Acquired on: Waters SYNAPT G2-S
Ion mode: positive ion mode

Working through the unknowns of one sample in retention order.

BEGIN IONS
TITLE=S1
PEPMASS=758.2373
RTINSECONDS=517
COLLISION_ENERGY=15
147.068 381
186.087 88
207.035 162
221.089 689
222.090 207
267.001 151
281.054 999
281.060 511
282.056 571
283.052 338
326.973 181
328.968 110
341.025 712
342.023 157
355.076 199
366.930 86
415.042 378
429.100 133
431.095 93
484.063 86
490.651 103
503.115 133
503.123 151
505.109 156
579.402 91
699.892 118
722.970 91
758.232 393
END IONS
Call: Reads as siloxane background ion. This scan alone may not settle the call.

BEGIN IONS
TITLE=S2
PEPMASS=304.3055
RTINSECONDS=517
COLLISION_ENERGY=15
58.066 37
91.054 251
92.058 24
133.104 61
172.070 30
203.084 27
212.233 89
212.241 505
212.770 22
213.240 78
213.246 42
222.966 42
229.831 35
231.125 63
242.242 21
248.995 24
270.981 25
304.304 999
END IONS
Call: Neutral losses: C3H9NO2 to 213.240. Small ions: 58.066 C3H8N+.

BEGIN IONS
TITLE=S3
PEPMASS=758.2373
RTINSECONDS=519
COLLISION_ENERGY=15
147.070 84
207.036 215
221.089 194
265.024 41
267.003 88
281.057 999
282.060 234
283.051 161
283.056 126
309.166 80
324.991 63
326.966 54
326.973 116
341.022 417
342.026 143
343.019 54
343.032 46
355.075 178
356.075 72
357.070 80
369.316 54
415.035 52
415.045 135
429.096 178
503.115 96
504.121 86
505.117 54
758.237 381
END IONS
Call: Reads as siloxane background ion. This scan alone may not settle the call.

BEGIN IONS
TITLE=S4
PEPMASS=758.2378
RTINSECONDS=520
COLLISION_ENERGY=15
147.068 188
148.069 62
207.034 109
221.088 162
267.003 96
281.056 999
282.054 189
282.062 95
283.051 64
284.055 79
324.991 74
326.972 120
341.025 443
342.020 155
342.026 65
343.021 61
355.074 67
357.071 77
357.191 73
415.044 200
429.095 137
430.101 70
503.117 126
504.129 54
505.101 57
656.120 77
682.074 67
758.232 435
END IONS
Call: Reads as siloxane background ion. This scan alone may not settle the call.

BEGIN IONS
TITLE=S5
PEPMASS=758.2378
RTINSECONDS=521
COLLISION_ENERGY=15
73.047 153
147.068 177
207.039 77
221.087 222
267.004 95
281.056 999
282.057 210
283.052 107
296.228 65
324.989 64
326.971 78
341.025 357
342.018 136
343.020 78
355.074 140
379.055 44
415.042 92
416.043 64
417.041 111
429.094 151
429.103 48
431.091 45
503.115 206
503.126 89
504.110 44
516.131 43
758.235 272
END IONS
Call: Reads as siloxane background ion. This scan alone may not settle the call.

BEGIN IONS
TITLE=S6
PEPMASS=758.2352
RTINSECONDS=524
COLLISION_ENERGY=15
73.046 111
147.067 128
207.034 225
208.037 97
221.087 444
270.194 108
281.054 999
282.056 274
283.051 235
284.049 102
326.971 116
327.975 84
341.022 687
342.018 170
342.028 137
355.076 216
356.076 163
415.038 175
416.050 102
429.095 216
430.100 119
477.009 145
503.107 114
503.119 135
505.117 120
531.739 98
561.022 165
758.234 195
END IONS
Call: Tentative formulas, best first: C40H41NO12P+ 0.30.

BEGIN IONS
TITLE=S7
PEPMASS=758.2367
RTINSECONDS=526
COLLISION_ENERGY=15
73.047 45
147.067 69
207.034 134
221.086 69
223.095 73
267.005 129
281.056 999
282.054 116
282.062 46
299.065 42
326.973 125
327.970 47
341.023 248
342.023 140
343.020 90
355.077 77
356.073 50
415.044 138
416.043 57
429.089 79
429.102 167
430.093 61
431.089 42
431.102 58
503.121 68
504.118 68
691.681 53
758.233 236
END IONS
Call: Reads as siloxane background ion. This scan alone may not settle the call.

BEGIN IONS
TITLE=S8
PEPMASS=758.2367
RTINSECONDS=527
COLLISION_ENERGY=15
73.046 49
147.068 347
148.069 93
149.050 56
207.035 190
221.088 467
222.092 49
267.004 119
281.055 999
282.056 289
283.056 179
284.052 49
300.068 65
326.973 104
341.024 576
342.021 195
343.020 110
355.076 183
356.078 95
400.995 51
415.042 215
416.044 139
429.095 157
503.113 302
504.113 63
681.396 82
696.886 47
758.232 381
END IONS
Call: Reads as siloxane background ion. This scan alone may not settle the call.
